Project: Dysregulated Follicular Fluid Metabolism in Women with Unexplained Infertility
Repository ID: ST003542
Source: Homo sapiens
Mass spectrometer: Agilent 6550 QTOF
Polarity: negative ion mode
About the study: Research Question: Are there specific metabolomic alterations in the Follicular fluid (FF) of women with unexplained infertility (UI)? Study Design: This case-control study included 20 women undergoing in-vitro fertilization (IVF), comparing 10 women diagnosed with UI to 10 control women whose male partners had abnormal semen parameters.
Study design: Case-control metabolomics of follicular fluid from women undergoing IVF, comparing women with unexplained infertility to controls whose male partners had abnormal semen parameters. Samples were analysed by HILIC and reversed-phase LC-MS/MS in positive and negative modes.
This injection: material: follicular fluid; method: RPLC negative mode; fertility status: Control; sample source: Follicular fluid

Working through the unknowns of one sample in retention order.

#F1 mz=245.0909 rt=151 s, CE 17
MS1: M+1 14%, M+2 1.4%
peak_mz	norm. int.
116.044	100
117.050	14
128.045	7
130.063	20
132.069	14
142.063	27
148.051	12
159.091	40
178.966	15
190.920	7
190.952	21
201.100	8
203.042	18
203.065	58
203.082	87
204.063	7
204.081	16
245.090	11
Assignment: Composition C13H13N2O3-; not identified further. Some main peaks are unassigned, so the spectrum may be mixed.

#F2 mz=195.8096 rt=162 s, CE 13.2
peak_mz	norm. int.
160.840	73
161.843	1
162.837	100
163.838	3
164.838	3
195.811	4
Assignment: Likely inorganic or metal-containing ion. Confidence 0.80.

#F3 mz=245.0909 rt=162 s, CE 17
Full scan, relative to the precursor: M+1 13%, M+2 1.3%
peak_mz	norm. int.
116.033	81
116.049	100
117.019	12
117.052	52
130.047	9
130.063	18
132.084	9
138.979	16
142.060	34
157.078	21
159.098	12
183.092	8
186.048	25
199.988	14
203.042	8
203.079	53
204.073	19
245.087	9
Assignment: Composition C13H13N2O3-; not identified further. Some main peaks are unassigned, so the spectrum may be mixed.

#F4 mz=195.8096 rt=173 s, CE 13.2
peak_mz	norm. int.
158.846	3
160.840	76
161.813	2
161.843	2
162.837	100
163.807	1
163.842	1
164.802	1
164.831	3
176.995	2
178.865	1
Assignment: Likely inorganic or metal-containing ion. Confidence 0.80.

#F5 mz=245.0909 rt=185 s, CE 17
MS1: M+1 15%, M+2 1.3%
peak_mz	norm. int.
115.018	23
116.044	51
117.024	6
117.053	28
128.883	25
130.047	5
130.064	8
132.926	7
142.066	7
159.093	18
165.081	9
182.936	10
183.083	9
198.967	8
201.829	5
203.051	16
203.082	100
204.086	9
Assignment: Composition C13H13N2O3-; not identified further.

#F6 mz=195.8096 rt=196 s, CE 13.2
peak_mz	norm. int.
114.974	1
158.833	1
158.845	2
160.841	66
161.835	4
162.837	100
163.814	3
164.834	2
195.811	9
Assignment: Likely inorganic or metal-containing ion. Confidence 0.80.

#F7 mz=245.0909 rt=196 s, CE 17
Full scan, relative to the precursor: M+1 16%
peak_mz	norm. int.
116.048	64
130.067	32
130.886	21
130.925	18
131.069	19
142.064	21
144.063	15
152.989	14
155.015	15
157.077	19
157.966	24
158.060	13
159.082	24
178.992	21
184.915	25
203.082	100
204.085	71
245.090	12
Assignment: Composition C13H13N2O3-; not identified further.

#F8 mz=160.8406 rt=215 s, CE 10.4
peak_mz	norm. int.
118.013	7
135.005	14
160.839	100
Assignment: Likely inorganic or metal-containing ion. This scan alone may not settle the call. Confidence 0.71.

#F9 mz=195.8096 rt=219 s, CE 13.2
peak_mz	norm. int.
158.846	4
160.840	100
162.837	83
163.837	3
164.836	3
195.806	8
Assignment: Likely inorganic or metal-containing ion. Confidence 0.80.

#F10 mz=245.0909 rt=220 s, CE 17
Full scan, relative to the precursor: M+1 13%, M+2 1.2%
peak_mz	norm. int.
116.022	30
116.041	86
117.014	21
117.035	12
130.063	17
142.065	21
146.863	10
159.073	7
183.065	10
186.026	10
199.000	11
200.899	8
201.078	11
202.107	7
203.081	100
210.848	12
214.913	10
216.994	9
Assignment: Tentative composition C13H13N2O3-.

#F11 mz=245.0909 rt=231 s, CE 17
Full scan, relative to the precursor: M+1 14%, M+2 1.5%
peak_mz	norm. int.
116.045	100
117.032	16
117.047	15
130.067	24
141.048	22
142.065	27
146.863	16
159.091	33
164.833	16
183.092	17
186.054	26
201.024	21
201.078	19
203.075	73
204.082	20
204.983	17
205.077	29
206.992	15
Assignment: Tentative composition C13H13N2O3-. Some main peaks are unassigned, so the spectrum may be mixed.

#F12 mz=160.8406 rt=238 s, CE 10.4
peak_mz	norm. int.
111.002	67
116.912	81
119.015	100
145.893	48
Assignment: Likely inorganic or metal-containing ion. This scan alone may not settle the call. Confidence 0.76.

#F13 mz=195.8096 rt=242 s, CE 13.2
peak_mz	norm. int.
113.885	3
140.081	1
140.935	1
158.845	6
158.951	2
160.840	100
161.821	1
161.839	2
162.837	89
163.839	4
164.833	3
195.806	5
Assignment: Likely inorganic or metal-containing ion. Confidence 0.80.

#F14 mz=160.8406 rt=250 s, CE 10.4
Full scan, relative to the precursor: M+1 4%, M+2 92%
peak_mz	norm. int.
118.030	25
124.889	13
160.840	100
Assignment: Likely inorganic or metal-containing ion. This scan alone may not settle the call. Confidence 0.78.

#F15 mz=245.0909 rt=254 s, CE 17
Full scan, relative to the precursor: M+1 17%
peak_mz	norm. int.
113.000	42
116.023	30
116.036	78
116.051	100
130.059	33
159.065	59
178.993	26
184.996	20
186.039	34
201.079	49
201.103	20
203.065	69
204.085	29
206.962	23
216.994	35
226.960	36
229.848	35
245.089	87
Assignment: Unassigned.

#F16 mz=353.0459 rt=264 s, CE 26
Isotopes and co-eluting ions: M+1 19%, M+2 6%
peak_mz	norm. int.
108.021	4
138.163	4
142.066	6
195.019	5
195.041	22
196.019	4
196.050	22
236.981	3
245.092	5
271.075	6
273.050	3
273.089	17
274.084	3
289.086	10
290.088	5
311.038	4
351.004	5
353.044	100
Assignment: Tentative composition C19H13O5S-.

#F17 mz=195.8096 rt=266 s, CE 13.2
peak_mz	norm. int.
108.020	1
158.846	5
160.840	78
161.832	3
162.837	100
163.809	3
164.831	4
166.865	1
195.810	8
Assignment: Likely inorganic or metal-containing ion. Confidence 0.80.

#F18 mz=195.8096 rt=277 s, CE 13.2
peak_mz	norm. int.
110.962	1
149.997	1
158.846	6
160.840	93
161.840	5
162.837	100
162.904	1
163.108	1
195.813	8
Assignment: Likely inorganic or metal-containing ion. Confidence 0.80.

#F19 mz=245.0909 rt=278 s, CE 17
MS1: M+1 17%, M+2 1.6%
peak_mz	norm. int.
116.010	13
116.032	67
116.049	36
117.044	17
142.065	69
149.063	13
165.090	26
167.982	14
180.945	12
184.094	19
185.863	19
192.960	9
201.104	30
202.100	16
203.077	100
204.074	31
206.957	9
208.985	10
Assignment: Composition C13H13N2O3-; not identified further. Some main peaks are unassigned, so the spectrum may be mixed.

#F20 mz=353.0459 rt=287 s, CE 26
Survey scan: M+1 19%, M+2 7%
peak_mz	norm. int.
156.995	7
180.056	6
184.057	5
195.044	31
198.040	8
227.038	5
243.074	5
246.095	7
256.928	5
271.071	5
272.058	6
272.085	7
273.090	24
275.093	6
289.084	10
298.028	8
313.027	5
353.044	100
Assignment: Ion C19H13O5S-, likely [M-H]- of C19H14O5S; structure open. Confidence 0.74.
Possible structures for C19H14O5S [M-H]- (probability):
  0.21 O=C1C=CC(=C(c2ccc(O)cc2)c2ccccc2S(=O)(=O)O)C=C1
  0.79 not listed
Assigned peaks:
  156.995 C6H5O3S- (loss of C13H8O2)
  180.056 C13H8O-•
  195.044 C13H7O2- (loss of C6H6O3S)
  273.090 C19H13O2- (loss of SO3)
  289.084 C19H13O3- (loss of O2S)
  298.028 C16H10O4S-•
  353.044 C19H13O5S- precursor

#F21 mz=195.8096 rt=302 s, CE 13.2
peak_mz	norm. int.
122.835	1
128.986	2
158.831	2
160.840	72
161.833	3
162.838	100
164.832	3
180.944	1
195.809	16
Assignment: Likely inorganic or metal-containing ion. Confidence 0.80.

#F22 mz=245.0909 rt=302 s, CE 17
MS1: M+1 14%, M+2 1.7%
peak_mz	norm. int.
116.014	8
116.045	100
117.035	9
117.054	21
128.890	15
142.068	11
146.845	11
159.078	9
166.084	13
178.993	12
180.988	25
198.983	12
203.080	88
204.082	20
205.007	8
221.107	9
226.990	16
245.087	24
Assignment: Composition C13H13N2O3-; not identified further. Some main peaks are unassigned, so the spectrum may be mixed.

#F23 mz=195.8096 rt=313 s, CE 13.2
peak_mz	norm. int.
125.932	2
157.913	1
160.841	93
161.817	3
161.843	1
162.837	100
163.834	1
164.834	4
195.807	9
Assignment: Likely inorganic or metal-containing ion. Confidence 0.80.

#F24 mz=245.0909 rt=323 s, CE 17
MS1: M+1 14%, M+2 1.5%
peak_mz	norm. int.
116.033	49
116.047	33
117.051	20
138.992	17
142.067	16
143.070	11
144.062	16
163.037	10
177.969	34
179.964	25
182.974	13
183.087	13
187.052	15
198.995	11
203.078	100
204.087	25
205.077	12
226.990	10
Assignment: Tentative composition C13H13N2O3-. This scan alone may not settle the call. Some main peaks are unassigned, so the spectrum may be mixed.

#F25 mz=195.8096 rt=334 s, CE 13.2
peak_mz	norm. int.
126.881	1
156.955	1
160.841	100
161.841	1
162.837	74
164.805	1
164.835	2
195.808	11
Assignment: Likely inorganic or metal-containing ion. Confidence 0.80.
